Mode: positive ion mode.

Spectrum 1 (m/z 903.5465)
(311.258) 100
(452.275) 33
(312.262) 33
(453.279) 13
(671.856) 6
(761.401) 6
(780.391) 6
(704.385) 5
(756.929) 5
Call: Ion formula probably C42H85N2O14P2+. Likely class: Glycerophospholipids. Elutes at 11.6 min.
Assigned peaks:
- m/z 311.258 C19H35O3+
- m/z 452.275 C21H43NO7P+
- m/z 761.401 C34H67O14P2+

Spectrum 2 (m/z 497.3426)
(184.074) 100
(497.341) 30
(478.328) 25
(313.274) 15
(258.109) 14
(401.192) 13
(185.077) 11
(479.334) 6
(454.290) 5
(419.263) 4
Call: No annotation. Elutes at 13.0 min.

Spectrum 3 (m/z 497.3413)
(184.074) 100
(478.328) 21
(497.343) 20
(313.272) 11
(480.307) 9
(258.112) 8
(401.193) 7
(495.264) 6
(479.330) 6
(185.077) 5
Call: Ranked ion formulas (unconfirmed): C23H49N2O9+ (score 0.09, explains 85%). Elutes at 13.1 min.

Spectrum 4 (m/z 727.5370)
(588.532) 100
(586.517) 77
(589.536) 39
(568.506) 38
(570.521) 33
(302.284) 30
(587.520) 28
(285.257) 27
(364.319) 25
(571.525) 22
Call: Ion formula probably C40H76N2O7P+. Elutes at 15.7 min.
Assigned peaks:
- m/z 285.257 C21H33+
- m/z 302.284 C21H36N+
- m/z 364.319 C23H42NO2+
- m/z 568.506 C38H66NO2+
- m/z 586.517 C38H68NO3+

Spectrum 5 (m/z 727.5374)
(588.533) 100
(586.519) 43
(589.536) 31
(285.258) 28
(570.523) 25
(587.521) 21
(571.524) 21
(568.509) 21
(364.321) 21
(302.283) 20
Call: Ion C40H76N2O7P+, likely [M+H]+ of C40H75N2O7P; structure open. Elutes at 15.7 min.
Assigned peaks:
- m/z 285.258 C21H33+
- m/z 302.283 C21H36N+
- m/z 364.321 C23H42NO2+
- m/z 568.509 C38H66NO2+
- m/z 570.523 C38H68NO2+
- m/z 586.519 C38H68NO3+
- m/z 588.533 C38H70NO3+

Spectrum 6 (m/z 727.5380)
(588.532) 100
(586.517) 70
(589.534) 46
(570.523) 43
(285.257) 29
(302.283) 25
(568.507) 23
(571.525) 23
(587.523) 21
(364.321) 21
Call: Ion C40H76N2O7P+, likely [M+H]+ of C40H75N2O7P; structure open. Elutes at 15.7 min.
Assigned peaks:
- m/z 285.257 C21H33+
- m/z 302.283 C21H36N+
- m/z 364.321 C23H42NO2+
- m/z 568.507 C38H66NO2+
- m/z 570.523 C38H68NO2+
- m/z 586.517 C38H68NO3+
- m/z 588.532 C38H70NO3+

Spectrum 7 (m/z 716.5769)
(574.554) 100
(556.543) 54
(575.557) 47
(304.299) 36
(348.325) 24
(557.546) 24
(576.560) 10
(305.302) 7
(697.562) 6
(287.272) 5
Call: Tentatively the lipid PE-Cer 38:2;O2 (C40H79N2O6P, [M+H]+). The selected precursor is its M+1 isotope peak. Elutes at 19.3 min.

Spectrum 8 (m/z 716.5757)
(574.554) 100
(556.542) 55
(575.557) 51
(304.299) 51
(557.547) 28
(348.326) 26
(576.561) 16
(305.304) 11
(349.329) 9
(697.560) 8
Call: Tentatively the lipid PE-Cer 38:2;O2 (C40H79N2O6P, [M+H]+). The selected precursor is its M+1 isotope peak. Elutes at 19.3 min.

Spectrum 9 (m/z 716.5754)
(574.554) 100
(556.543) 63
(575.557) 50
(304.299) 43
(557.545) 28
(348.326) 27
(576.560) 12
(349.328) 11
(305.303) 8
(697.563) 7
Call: Tentatively the lipid PE-Cer 38:2;O2 (C40H79N2O6P, [M+H]+). The selected precursor is its M+1 isotope peak. Elutes at 19.4 min.

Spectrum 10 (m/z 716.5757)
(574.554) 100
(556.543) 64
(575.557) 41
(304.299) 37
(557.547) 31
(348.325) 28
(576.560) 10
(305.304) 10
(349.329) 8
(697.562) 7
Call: Tentatively the lipid PE-Cer 38:2;O2 (C40H79N2O6P, [M+H]+). The selected precursor is its M+1 isotope peak. Elutes at 19.4 min.

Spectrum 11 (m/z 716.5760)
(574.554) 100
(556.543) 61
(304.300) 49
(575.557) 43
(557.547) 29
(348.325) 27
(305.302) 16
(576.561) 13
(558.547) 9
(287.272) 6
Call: Ranked ion formulas (unconfirmed): C44H78NO6+ (score 0.67, explains 92%). Assuming C44H78NO6+: peaks explained: 574.554 C38H72NO2+, 556.543 C38H70NO+, 348.325 C23H42NO+, 304.300 C21H38N+, 287.272 C21H35+. Elutes at 19.4 min.

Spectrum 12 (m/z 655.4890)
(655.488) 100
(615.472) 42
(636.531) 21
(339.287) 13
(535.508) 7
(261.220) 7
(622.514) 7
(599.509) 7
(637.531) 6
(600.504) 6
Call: Ion formula probably C39H68NaO6+. This scan alone may not settle the call. Elutes at 20.2 min.

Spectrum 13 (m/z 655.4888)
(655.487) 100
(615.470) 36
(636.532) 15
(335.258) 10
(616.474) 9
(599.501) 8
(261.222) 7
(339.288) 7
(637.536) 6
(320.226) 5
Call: Ion formula probably C39H68NaO6+. This scan alone may not settle the call. Elutes at 20.2 min.

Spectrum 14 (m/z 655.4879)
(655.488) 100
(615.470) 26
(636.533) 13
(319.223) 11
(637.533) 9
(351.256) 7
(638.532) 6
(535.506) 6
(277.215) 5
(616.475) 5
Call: Ion formula probably C39H68NaO6+. This scan alone may not settle the call. Elutes at 20.3 min.

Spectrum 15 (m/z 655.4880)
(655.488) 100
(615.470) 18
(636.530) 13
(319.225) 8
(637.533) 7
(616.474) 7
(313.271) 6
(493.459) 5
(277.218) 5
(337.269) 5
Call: Ion formula probably C39H68NaO6+. This scan alone may not settle the call. Elutes at 20.3 min.

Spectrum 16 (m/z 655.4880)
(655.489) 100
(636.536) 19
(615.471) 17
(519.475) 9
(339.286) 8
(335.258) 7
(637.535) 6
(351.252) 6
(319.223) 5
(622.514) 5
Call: Ion formula probably C39H68NaO6+. This scan alone may not settle the call. Elutes at 20.3 min.

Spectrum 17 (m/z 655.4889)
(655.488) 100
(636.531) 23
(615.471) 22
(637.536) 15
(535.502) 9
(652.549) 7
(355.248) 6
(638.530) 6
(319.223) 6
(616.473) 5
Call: Ion formula probably C39H68NaO6+. This scan alone may not settle the call. Elutes at 20.3 min.

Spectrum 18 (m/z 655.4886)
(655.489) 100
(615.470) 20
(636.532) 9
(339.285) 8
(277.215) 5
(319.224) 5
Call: Ion formula probably C39H68NaO6+. This scan alone may not settle the call. Elutes at 20.3 min.

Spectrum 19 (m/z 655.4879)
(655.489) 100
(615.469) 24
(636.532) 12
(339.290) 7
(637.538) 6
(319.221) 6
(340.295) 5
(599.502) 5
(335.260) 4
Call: Ion formula probably C39H68NaO6+. This scan alone may not settle the call. Elutes at 20.4 min.

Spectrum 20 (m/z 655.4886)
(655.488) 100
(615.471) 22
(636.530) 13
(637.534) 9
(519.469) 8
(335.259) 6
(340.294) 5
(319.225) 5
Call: Ion formula probably C39H68NaO6+. This scan alone may not settle the call. Elutes at 20.4 min.

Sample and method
Source: Sorangium cellulosum
Acquired on: maXis 4G
Method: SPL-MS2
Strain: So ceGT47
Medium: A medium
Extract: culture extract
Project: Sorangium cellulosum So ce38 and So ceGT47, various media, auto-MS2 and SPL-MS2
Tags: myxobacteria, Sorangium cellulosum, SPL-MS2
